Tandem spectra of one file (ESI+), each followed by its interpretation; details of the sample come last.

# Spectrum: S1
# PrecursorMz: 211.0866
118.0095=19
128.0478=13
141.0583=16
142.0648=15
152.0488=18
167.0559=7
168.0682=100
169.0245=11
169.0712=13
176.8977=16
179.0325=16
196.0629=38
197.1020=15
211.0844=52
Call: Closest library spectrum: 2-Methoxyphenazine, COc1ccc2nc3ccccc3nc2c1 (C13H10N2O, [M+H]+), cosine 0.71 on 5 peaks; too weak to name it. Candidate ion formulas, none certain: C13H11N2O+, score 0.87. If right, neutral C13H10N2O, [M+H]+. If C13H11N2O+: main product ions: 152.0488 C11H6N+, 142.0648 C10H8N+. Observed at 5.7 min.

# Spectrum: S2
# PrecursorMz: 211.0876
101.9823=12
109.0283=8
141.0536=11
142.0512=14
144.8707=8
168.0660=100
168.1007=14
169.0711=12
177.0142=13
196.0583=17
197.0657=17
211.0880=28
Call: Tentative composition C13H11N2O+. A better scan would help confirm this. Much of the strong signal is not assigned to this ion. Observed at 6.5 min.

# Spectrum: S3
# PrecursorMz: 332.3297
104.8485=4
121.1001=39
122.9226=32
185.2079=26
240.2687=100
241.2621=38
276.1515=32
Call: Tentatively Benzyl-dimethyl-tetradecylammonium, CCCCCCCCCCCCCC[N+](C)(C)Cc1ccccc1 or a related isomer (C23H42N, [M]+). Observed at 6.1 min.
Peaks:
  240.2687 = C16H34N+
  121.1001 = C9H13+
Possible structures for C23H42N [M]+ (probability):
  Benzyl-dimethyl-tetradecylammonium, CCCCCCCCCCCCCC[N+](C)(C)Cc1ccccc1 0.64
  not listed 0.36

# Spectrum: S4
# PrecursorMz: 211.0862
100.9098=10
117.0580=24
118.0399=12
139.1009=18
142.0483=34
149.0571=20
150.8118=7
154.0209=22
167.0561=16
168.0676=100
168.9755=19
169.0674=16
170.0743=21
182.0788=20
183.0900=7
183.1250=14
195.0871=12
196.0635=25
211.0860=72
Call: Likely formula C13H10N2O ([M+H]+, ion C13H11N2O+). Observed at 6.0 min.

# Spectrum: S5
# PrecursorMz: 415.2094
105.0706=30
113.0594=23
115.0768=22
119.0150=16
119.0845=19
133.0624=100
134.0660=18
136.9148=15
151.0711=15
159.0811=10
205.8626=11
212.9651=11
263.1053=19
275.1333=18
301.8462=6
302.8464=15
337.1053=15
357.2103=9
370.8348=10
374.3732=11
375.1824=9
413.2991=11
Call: Tentative composition C24H31O6+. A better scan would help confirm this. Much of the strong signal is not assigned to this ion. Observed at 5.7 min.

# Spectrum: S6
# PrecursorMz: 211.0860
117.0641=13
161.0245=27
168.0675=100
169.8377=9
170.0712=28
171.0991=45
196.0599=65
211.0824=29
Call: Likely formula C13H10N2O ([M+H]+, ion C13H11N2O+). Observed at 7.0 min.

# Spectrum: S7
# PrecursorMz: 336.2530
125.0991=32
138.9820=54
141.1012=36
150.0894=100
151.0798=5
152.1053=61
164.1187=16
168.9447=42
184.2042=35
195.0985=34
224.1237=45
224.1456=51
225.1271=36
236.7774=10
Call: Ion formula C20H34NO3+; adduct and structure open. A better scan would help confirm this. Much of the strong signal is not assigned to this ion. Observed at 7.1 min.

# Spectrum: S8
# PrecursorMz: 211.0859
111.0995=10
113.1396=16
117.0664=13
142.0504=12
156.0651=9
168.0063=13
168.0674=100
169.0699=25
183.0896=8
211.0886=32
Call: Likely formula C13H10N2O ([M+H]+, ion C13H11N2O+). Observed at 6.5 min.
Possible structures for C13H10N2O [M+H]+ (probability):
  2-Methoxyphenazine, COc1ccc2nc3ccccc3nc2c1 0.49
  Pyocyanin, C[n+]1c2ccccc2nc2c([O-])cccc21 0.11
  8-methoxybenzo[f][1,7]naphthyridine, COc1ccc2c(c1)ncc1ncccc12 0.05
  not listed 0.35

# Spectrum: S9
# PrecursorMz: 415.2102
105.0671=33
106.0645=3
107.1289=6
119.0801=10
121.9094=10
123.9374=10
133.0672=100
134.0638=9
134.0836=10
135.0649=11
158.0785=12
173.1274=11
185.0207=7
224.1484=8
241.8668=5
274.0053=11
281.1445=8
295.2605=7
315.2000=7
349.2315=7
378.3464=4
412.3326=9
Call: Tentative composition C24H31O6+. A better scan would help confirm this. Much of the strong signal is not assigned to this ion. Observed at 5.8 min.

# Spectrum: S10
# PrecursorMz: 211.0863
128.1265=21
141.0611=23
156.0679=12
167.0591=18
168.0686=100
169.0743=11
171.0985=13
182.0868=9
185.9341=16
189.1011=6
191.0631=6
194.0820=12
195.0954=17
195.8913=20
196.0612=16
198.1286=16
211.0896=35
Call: Likely formula C13H10N2O ([M+H]+, ion C13H11N2O+). Observed at 7.0 min.

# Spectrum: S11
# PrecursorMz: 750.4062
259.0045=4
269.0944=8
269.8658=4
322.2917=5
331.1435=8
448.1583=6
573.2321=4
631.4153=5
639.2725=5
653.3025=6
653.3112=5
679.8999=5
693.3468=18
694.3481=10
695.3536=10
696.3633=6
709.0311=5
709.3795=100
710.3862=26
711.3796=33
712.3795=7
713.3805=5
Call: Candidate ion formulas, none certain: C39H60NO13+, score 0.18. Neutral losses: C4H8 to 694.3481. Observed at 7.1 min.

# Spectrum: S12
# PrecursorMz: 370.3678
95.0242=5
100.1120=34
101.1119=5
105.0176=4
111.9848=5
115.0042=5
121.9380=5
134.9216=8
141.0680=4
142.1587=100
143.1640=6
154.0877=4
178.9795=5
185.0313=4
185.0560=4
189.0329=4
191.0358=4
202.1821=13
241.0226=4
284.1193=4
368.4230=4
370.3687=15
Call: Tentative composition C23H48NO2+. A better scan would help confirm this. Observed at 6.1 min.
Peaks:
  370.3687 = C23H48NO2+ precursor
  202.1821 = C11H24NO2+
  142.1587 = C9H20N+
  100.1120 = C6H14N+

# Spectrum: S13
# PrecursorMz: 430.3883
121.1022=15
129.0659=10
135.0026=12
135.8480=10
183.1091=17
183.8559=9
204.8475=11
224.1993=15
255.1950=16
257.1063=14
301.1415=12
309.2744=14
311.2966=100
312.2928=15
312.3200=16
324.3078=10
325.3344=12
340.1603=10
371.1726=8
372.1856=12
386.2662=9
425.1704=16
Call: Tentative composition C25H52NO4+. Observed at 6.3 min.
Peaks:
  312.2928 = C19H38NO2+
  311.2966 = C20H39O2+
  224.1993 = C14H26NO+
  121.1022 = C9H13+

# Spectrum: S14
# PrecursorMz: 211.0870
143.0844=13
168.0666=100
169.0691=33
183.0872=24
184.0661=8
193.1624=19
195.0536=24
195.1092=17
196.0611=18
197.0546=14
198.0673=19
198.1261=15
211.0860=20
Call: Likely formula C13H10N2O ([M+H]+, ion C13H11N2O+). Observed at 6.5 min.

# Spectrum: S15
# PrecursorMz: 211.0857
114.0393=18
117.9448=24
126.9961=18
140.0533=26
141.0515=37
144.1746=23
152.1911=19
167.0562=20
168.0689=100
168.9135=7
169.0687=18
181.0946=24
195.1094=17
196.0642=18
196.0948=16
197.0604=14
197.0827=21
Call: Likely formula C13H10N2O ([M+H]+, ion C13H11N2O+). Much of the strong signal is not assigned to this ion. Observed at 6.9 min.

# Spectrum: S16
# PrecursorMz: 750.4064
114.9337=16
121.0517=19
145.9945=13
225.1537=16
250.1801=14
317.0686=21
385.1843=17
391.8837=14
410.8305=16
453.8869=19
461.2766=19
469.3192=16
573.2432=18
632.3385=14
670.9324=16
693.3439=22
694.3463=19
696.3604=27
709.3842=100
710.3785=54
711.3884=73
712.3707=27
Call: Candidate ion formulas, none certain: C39H60NO13+, score 0.10. Neutral losses: C4H8 to 694.3463. Observed at 6.8 min.

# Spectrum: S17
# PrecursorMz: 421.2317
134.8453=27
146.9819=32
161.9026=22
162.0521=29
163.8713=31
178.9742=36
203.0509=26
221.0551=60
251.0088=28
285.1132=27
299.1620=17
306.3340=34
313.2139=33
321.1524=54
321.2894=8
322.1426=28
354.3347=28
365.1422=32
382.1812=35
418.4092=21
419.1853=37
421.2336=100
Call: Tentatively Tri(butoxyethyl)phosphate, CCCCOCCOP(=O)(OCCOCCCC)OCCOCCCC or a related isomer (C18H39O7P, [M+Na]+). Much of the strong signal is not assigned to this ion. Observed at 6.1 min.

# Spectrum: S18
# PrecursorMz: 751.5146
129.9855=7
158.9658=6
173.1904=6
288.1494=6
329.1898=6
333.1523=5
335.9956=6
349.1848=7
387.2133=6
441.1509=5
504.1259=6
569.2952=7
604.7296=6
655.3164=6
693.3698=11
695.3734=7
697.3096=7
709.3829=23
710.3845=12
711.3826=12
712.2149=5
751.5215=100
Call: Small ions: 173.1904 C11H25O+. Observed at 6.6 min.

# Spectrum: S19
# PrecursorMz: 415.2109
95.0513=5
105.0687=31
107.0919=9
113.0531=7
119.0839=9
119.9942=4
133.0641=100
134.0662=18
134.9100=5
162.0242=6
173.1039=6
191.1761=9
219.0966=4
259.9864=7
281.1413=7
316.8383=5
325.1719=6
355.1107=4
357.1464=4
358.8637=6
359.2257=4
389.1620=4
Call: Tentative composition C24H31O6+. Observed at 5.8 min.
Peaks:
  281.1413 = C15H21O5+
  133.0641 = C9H9O+
  105.0687 = C8H9+
Possible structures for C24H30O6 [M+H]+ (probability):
  CCc1ccc(C2OC3COC(c4ccc(CC)cc4)OC3C(C(O)CO)O2)cc1 0.10
  not listed 0.90

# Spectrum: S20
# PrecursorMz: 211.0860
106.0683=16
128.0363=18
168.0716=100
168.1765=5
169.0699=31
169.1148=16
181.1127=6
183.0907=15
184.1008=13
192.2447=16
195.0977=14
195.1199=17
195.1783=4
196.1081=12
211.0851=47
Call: Likely formula C13H10N2O ([M+H]+, ion C13H11N2O+). Much of the strong signal is not assigned to this ion. Observed at 6.9 min.

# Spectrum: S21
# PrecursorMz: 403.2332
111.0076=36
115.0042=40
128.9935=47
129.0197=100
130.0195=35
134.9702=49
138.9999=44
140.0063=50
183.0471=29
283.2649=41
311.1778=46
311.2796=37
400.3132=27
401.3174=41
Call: Tentative composition C20H35O8+. Much of the strong signal is not assigned to this ion. Observed at 6.7 min.

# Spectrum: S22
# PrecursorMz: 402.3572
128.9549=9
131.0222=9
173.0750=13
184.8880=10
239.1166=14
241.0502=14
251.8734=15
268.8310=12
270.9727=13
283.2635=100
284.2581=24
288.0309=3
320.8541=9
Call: Tentative composition C23H48NO4+. A better scan would help confirm this. Observed at 5.9 min.
Peaks:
  284.2581 = C17H34NO2+
  283.2635 = C18H35O2+

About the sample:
Acquired on: maXis
Run details: run type: standard; material: natural product library compound MLS000697723; method: Bruker maXis qTOF, positive ESI, C18 reversed phase LC-MS/MS
Project: NIH Natural Products Library
